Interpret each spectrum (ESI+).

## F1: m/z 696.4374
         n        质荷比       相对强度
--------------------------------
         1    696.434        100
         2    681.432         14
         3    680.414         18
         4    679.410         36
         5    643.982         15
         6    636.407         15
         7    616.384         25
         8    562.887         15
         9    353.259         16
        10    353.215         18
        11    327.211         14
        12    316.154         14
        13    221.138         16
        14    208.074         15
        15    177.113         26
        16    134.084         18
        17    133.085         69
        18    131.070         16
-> Best ion formula, uncertain: C30H66NO16+. Eluted at 3.7 min.
Fragment ions: m/z 131.070 C6H11O3+; m/z 133.085 C6H13O3+; m/z 177.113 C8H17O4+; m/z 208.074 C14H10NO+; m/z 221.138 C10H21O5+; m/z 316.154 C18H22NO4+; m/z 327.211 C25H27+; m/z 353.215 C16H33O8+; m/z 616.384 C28H58NO13+; m/z 679.410 C30H63O16+; m/z 696.434 precursor

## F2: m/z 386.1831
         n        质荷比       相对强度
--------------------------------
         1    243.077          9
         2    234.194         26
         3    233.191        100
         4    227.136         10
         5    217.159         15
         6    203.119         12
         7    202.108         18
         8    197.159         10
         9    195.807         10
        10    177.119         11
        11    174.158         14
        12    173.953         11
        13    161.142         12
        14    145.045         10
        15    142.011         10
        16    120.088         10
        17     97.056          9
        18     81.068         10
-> Fragments with one fitting formula: 174.158 C8H20N3O+. Eluted at 5.4 min.

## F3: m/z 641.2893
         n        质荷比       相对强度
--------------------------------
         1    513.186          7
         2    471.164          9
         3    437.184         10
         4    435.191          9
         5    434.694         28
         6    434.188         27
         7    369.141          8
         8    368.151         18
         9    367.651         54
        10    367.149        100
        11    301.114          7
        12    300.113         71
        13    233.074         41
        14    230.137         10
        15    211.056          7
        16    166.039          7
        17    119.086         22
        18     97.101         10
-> Fragments with one fitting formula: 119.086 C9H11+, 97.101 C7H13+. Eluted at 6.1 min.

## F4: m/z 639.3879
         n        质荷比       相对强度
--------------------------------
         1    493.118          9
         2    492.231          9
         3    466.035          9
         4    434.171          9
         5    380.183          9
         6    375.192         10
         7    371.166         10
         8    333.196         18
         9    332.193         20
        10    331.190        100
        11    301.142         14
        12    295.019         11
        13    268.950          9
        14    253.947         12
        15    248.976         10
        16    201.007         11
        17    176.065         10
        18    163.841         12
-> Best ion formula, uncertain: C36H56NaO8+. Eluted at 6.7 min.
Fragment ions: m/z 331.190 C20H27O4+; m/z 375.192 C23H28NaO3+

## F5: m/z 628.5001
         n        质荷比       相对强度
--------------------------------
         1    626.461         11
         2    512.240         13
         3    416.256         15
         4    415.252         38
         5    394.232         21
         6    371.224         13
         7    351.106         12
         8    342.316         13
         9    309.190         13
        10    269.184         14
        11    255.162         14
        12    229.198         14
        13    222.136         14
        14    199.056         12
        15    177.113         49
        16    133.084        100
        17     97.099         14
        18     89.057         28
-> Best ion formula, uncertain: C32H70NO10+. Much of the strong signal is not assigned to this ion. Eluted at 8.2 min.

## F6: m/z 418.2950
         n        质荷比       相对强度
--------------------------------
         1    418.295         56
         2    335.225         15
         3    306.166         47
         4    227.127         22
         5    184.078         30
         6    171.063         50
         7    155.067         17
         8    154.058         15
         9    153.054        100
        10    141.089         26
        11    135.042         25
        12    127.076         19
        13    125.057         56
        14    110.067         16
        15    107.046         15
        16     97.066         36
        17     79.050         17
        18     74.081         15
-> Best ion formula, uncertain: C25H40NO4+. Eluted at 8.7 min.

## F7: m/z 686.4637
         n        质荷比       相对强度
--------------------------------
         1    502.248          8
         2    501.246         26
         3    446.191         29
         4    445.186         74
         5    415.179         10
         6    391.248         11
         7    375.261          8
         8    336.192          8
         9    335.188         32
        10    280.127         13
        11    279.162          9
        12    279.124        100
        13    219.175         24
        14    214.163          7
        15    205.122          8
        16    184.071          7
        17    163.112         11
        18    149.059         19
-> Best ion formula, uncertain: C40H64NO8+. Eluted at 9.3 min.
Fragment ions: m/z 149.059 C9H9O2+; m/z 163.112 C11H15O+; m/z 205.122 C13H17O2+; m/z 219.175 C15H23O+; m/z 391.248 C23H35O5+; m/z 445.186 C24H29O8+; m/z 501.246 C28H37O8+

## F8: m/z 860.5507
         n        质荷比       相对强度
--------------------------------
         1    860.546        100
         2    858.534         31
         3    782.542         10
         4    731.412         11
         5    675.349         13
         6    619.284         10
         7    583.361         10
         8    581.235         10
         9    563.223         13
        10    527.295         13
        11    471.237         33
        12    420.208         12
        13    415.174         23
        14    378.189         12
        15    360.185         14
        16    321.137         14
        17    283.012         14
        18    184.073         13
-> Not annotated. Eluted at 10.2 min.

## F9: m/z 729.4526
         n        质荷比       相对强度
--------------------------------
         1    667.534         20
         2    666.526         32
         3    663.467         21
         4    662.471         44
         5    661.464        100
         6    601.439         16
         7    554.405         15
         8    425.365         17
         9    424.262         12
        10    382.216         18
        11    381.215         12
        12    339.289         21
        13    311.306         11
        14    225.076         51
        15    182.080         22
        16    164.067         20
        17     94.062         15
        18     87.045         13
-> Fragments with one fitting formula: 87.045 C4H7O2+. Eluted at 11.4 min.

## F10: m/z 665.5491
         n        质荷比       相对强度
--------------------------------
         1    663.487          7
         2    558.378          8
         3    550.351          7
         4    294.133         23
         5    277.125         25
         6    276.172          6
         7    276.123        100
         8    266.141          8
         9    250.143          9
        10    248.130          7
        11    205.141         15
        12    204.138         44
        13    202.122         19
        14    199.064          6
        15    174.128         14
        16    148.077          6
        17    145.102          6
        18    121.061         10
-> Fragments with one fitting formula: 174.128 C12H16N+. Eluted at 11.7 min.

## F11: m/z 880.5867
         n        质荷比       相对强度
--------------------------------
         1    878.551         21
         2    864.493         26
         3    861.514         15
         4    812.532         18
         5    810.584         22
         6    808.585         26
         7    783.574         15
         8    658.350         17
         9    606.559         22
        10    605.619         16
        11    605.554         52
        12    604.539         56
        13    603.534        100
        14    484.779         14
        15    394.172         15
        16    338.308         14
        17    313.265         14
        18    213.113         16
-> Best ion formula, uncertain: C45H87NO13P+. Eluted at 13.3 min.
Fragment ions: m/z 603.534 C39H71O4+; m/z 605.619 C41H81O2+; m/z 658.350 C29H57NO13P+; m/z 810.584 C42H85NO11P+; m/z 812.532 C40H79NO13P+

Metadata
Source given for the study: Homo sapiens
Mass spectrometer: maXis
Preparation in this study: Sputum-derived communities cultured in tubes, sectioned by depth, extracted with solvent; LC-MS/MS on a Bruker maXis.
Sample: material: sputum culture section
Data set: 3D WinCF Tubes
MassIVE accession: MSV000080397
